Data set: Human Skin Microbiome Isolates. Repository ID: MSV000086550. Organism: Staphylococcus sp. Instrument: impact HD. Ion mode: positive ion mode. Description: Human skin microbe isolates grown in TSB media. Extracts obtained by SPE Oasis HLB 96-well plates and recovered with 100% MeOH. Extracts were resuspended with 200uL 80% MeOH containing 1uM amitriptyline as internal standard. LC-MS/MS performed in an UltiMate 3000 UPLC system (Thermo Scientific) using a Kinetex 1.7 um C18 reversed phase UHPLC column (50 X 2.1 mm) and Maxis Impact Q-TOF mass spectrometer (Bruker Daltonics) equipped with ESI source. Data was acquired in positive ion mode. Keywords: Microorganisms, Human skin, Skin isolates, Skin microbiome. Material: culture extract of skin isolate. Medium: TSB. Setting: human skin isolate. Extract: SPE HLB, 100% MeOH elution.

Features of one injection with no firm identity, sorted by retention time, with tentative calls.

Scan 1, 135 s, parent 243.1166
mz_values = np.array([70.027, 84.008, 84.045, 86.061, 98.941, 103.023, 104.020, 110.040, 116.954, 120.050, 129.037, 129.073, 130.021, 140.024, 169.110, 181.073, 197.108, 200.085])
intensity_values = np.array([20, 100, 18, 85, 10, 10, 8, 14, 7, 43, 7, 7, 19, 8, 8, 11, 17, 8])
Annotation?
Small ions: 84.045 C4H6NO+, 84.008 C3H2NO2+.

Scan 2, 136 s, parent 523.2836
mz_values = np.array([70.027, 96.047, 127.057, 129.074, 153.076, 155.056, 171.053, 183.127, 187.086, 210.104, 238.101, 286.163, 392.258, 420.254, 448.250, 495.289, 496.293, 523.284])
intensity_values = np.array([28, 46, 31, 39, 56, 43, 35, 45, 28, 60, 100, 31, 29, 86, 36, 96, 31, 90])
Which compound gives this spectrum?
Neutral losses: CO to 495.289, C2H5NO2 to 448.250. Small ions: 153.076 C5H13O5+.

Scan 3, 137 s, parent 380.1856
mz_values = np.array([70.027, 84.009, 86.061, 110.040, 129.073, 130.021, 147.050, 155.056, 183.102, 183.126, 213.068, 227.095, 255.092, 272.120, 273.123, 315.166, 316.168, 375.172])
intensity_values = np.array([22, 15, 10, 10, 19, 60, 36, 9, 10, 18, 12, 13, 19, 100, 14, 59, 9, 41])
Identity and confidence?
Small ions: 84.009 C3H2NO2+.

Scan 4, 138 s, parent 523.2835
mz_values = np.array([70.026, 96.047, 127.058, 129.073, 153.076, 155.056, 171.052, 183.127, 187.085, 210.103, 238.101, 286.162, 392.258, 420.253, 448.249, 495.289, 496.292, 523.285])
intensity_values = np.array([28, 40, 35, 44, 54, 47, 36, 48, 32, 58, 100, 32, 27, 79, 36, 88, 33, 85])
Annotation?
Neutral losses: CO to 495.289, C2H5NO2 to 448.249. Small ions: 153.076 C5H13O5+.

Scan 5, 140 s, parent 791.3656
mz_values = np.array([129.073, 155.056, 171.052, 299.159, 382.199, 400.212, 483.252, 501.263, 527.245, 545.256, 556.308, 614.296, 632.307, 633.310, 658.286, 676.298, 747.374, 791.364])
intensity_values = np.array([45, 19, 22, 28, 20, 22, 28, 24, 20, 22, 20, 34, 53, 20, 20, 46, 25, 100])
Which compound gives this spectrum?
Neutral losses: CO2 to 747.374.

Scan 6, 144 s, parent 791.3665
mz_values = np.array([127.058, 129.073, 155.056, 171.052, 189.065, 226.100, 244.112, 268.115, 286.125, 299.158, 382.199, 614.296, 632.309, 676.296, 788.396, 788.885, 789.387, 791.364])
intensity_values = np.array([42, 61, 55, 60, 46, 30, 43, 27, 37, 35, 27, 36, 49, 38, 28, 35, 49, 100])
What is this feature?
Not annotated.

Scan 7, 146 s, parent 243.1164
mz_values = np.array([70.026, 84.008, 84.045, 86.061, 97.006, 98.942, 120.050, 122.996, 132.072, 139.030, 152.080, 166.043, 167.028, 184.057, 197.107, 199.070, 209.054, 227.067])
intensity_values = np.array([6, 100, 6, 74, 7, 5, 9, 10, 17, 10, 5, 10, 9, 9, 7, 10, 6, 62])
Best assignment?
Small ions: 84.045 C4H6NO+, 84.008 C3H2NO2+.

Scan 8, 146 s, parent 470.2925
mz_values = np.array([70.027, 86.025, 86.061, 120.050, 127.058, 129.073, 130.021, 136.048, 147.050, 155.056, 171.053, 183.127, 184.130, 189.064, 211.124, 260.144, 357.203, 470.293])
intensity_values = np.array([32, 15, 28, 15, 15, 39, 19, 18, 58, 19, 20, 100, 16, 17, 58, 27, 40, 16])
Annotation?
Unknown.
